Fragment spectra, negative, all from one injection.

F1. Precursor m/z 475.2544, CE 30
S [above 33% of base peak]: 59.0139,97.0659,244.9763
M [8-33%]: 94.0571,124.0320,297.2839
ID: Best ion formula, uncertain: C23H39O10-. Another ion of the same compound would help confirm this. The spectrum may be mixed. Observed at 19.7 min.

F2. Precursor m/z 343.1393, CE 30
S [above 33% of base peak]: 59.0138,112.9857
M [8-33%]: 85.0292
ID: Best ion formula, uncertain: C16H23O8-. The spectrum may be mixed. Observed at 19.7 min.
Peak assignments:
- m/z 59.0138 C2H3O2-
- m/z 85.0292 C4H5O2-

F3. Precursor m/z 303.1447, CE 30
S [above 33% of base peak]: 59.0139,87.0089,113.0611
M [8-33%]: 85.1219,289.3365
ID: Best ion formula, uncertain: C14H23O7-. The spectrum may be mixed. Observed at 19.7 min.
Peak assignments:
- m/z 59.0139 C2H3O2-
- m/z 87.0089 C3H3O3-
- m/z 113.0611 C6H9O2-

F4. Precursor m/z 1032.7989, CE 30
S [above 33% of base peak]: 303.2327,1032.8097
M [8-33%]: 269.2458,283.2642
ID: Best ion formula, uncertain: C61H111NO9P-. Observed at 19.7 min.
Ranked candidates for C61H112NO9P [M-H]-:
- CCCCCC=CCC=CCC=CCC=CCCCC(=O)OC(COC(=O)CCCCCCCCCCCCCCCCC)COP(=O)(O)OCCNC(=O)CCCCCCCCCCCCCCCCC 0.10
- none of these 0.90
Peak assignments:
- m/z 283.2642 C18H35O2-
- m/z 303.2327 C20H31O2-
- m/z 1032.8097 C61H111NO9P- precursor

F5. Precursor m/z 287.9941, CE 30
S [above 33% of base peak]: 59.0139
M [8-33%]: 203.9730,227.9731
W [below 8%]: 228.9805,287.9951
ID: Losses from the precursor: C2H4O2 to 227.9731. Formula candidates: C8H8N3O5P2- (score 0.54, explains 94%). The first would be C8H9N3O5P2 as [M-H]-. Under C8H8N3O5P2-: assigned ions: 227.9731 C6H4N3O3P2-, 203.9730 C4H4N3O3P2-, 59.0139 C2H3O2-. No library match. Observed at 19.7 min.

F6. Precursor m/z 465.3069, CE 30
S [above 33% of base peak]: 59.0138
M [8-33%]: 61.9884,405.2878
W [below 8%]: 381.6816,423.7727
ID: Formula candidates: C24H41N4O5- (score 0.11, explains 79%). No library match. Observed at 19.7 min.

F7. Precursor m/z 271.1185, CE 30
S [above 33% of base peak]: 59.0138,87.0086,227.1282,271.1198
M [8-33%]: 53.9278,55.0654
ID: Best ion formula, uncertain: C13H19O6-. Observed at 19.7 min.
Ranked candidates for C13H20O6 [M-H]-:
- 6-Acetoxy-piliformic-acid, CC(=O)OCCCCCC=C(C(=O)O)C(C)C(=O)O 0.09
- Asperitaconic acid B, C=C(C(=O)O)C(CCCCCCOC(C)=O)C(=O)O 0.09
- none of these 0.82
Peak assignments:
- m/z 59.0138 C2H3O2-
- m/z 87.0086 C3H3O3-
- m/z 227.1282 C12H19O4- (CO2 lost)
- m/z 271.1198 C13H19O6- precursor

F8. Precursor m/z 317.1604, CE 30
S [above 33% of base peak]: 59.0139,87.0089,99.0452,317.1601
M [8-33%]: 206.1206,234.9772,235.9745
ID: Best ion formula, uncertain: C15H25O7-. Observed at 19.7 min.
Peak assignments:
- m/z 59.0139 C2H3O2-
- m/z 87.0089 C3H3O3-
- m/z 99.0452 C5H7O2-
- m/z 317.1601 C15H25O7- precursor

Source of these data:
Organism or sample type: Caenorhabditis elegans
MS platform: Thermo Orbitrap ID-X Tribrid
Preparation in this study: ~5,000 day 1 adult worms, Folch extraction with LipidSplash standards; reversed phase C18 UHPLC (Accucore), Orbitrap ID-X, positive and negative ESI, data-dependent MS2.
Method: negative mode lipidomics, C18
Time: day 1 adult
Medium: NGM plates with OP50, 51 mM NaCl
Material: whole worms (day 1 adults)
Genotype: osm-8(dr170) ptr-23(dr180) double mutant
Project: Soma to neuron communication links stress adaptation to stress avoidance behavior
